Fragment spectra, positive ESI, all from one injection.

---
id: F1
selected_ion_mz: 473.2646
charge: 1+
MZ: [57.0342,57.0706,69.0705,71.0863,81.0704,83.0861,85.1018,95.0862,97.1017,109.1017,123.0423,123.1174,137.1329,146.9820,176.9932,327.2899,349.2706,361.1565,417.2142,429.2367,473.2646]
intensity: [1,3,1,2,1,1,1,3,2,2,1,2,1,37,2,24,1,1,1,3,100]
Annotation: Best ion formula, uncertain: C22H43NaO7P+. This ion alone may not settle the call. RT = 233 s.
Annotated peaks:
  57.0706: C4H9+
  71.0863: C5H11+
  95.0862: C7H11+
  97.1017: C7H13+
  109.1017: C8H13+
  123.1174: C9H15+
  146.9820: C2H5NaO4P+
  176.9932: C3H7NaO5P+
  327.2899: C20H39O3+
  473.2646: C22H43NaO7P+ (precursor)

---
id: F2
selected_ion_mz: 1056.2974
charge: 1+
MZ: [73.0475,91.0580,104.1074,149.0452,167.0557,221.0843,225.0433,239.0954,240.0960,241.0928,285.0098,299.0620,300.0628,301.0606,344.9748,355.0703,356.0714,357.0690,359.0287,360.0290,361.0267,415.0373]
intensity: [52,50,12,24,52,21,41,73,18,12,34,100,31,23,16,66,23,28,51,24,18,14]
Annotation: By mass alone: 149.0452 C5H9O5+, 104.1074 C5H14NO+. RT = 274 s

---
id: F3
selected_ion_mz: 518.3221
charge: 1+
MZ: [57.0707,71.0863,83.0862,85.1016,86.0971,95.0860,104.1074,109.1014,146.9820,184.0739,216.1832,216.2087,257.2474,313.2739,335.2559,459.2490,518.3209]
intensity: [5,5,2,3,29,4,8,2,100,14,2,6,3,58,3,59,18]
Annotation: Likely the lipid LPC 16:0 (C24H50NO7P, [M+Na]+). RT = 187 s.
Annotated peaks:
  57.0707: C4H9+
  71.0863: C5H11+
  86.0971: C5H12N+
  104.1074: C5H14NO+
  146.9820: C2H5NaO4P+
  459.2490: C21H41NaO7P+ (C3H9N lost)
  518.3209: C24H50NNaO7P+ (precursor)

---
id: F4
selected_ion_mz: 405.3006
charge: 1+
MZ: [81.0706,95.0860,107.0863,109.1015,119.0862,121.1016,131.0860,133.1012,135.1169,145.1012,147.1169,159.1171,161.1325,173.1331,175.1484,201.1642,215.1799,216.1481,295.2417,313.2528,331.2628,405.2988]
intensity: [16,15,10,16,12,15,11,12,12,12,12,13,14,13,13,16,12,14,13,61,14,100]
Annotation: By mass alone: 173.1331 C13H17+, 159.1171 C12H15+, 135.1169 C10H15+, 133.1012 C10H13+, 131.0860 C10H11+, 121.1016 C9H13+, 119.0862 C9H11+, 109.1015 C8H13+, 107.0863 C8H11+, 95.0860 C7H11+, 81.0706 C6H9+. RT = 223 s

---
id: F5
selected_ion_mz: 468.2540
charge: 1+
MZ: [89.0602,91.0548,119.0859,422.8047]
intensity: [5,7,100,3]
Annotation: Ranked ion formulas (unconfirmed): C31H34NO3+ 0.85. If right, neutral C31H33NO3, [M+H]+. Assuming C31H34NO3+: fragments: 119.0859 C9H11+, 91.0548 C7H7+. RT = 270 s

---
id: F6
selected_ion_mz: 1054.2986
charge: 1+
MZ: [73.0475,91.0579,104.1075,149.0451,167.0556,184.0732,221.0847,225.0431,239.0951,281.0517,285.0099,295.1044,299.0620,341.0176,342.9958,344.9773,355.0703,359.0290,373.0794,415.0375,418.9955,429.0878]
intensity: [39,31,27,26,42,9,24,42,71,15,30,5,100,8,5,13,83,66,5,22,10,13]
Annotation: By mass alone: 149.0451 C5H9O5+, 104.1075 C5H14NO+. Often a marker: 104.1075 (choline); isomers are possible. RT = 215 s

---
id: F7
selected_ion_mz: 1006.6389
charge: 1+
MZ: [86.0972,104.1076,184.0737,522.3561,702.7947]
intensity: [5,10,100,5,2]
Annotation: By mass alone: 104.1076 C5H14NO+, 86.0972 C5H12N+. RT = 188 s

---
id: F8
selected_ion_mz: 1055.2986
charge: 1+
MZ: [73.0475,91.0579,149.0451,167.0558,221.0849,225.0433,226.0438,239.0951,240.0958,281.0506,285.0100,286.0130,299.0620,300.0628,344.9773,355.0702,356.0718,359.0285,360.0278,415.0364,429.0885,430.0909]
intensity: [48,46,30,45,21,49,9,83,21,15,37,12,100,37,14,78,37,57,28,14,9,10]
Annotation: By mass alone: 149.0451 C5H9O5+. RT = 286 s

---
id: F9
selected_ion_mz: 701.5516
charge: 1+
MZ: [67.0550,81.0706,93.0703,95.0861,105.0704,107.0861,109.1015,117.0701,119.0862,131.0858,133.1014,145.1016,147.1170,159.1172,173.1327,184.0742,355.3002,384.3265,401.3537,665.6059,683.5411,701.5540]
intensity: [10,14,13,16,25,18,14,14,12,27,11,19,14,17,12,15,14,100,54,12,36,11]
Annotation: By mass alone: 173.1327 C13H17+, 159.1172 C12H15+, 147.1170 C11H15+, 145.1016 C11H13+, 133.1014 C10H13+, 131.0858 C10H11+, 119.0862 C9H11+, 117.0701 C9H9+, 109.1015 C8H13+, 107.0861 C8H11+, 105.0704 C8H9+, 95.0861 C7H11+, 93.0703 C7H9+, 81.0706 C6H9+, 67.0550 C5H7+. The spectrum may be mixed. RT = 263 s

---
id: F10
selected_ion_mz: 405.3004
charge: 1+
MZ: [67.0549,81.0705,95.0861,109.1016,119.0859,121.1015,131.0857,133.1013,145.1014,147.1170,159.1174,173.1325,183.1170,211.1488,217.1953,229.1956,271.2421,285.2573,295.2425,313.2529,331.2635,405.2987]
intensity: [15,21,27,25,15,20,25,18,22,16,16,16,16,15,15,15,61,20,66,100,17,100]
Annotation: By mass alone: 159.1174 C12H15+, 147.1170 C11H15+, 145.1014 C11H13+, 133.1013 C10H13+, 131.0857 C10H11+, 121.1015 C9H13+, 119.0859 C9H11+, 109.1016 C8H13+, 95.0861 C7H11+, 81.0705 C6H9+, 67.0549 C5H7+. RT = 244 s

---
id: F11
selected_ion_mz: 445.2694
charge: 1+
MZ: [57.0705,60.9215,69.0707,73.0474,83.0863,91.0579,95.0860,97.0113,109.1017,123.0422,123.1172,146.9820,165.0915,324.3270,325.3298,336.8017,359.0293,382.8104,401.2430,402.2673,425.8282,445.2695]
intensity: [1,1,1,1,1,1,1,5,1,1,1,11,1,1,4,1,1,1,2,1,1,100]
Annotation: By mass alone: 123.1172 C9H15+, 109.1017 C8H13+, 95.0860 C7H11+, 83.0863 C6H11+, 69.0707 C5H9+, 57.0705 C4H9+. RT = 240 s

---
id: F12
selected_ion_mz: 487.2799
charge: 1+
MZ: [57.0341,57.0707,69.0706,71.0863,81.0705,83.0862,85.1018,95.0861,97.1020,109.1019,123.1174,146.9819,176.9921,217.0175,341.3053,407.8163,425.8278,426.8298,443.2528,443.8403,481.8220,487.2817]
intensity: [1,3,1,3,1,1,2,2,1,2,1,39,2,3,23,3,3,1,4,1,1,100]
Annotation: C23H45NaO7P+; most likely C23H45O7P as [M+Na]+. No structure assigned. Likely class: Glycerophospholipids. RT = 275 s.
Possible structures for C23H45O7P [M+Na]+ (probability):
  0.19 CCCCCCCCCCCCCCCCCC(=O)OCC(O)COP1(=O)OCCO1 (in silico)
  0.81 something else
Annotated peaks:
  57.0707: C4H9+
  71.0863: C5H11+
  85.1018: C6H13+
  95.0861: C7H11+
  109.1019: C8H13+
  146.9819: C2H5NaO4P+
  176.9921: C3H7NaO5P+
  341.3053: C21H41O3+
  487.2817: C23H45NaO7P+ (precursor)

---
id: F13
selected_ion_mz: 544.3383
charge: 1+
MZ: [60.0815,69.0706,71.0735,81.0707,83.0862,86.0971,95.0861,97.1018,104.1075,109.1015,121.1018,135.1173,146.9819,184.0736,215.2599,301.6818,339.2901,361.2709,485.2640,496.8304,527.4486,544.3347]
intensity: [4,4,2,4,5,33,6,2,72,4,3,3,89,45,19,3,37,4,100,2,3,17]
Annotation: Ion formula C26H52NNaO7P+; adduct and structure open. Likely class: Glycerophospholipids. RT = 236 s.
Annotated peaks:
  69.0706: C5H9+
  83.0862: C6H11+
  86.0971: C5H12N+
  95.0861: C7H11+
  104.1075: C5H14NO+
  146.9819: C2H5NaO4P+
  339.2901: C21H39O3+
  544.3347: C26H52NNaO7P+ (precursor)

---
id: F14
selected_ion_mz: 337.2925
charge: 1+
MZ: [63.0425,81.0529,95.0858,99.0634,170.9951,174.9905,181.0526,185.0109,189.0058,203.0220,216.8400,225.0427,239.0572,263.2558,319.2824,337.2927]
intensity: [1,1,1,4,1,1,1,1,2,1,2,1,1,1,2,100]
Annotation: Mass differences fit H2O to 319.2824. By mass alone: 95.0858 C7H11+. RT = 296 s

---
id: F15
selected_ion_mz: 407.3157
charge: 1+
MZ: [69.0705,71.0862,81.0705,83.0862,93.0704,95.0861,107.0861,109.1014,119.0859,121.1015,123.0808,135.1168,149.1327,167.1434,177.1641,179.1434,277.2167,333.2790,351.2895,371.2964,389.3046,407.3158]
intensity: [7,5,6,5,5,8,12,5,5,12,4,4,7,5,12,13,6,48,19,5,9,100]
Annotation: Ion formula C25H43O4+; adduct and structure open. RT = 218 s.
Annotated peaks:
  69.0705: C5H9+
  71.0862: C5H11+
  81.0705: C6H9+
  83.0862: C6H11+
  93.0704: C7H9+
  95.0861: C7H11+
  107.0861: C8H11+
  109.1014: C8H13+
  119.0859: C9H11+
  121.1015: C9H13+
  123.0808: C8H11O+
  135.1168: C10H15+
  149.1327: C11H17+
  167.1434: C11H19O+
  177.1641: C13H21+
  179.1434: C12H19O+
  277.2167: C18H29O2+
  371.2964: C25H39O2+ (2 H2O lost)
  407.3158: C25H43O4+ (precursor)

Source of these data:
Organism: Danio rerio
Instrument: Thermo Q Exactive HF-X Orbitrap
Study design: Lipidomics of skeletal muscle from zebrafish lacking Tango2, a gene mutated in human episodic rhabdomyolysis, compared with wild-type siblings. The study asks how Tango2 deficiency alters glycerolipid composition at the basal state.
Preparation in this study: Whole zebrafish (4 weeks) homogenized in MTBE/methanol/water; upper phase dried, reconstituted in IPA. Reversed-phase C18 UPLC, Q Exactive, positive/negative switching, data-dependent MS/MS; LipidSearch.
Material: muscle
Time: 4 weeks
Method: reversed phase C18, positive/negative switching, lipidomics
Genotype: tango2 mutant
Dataset: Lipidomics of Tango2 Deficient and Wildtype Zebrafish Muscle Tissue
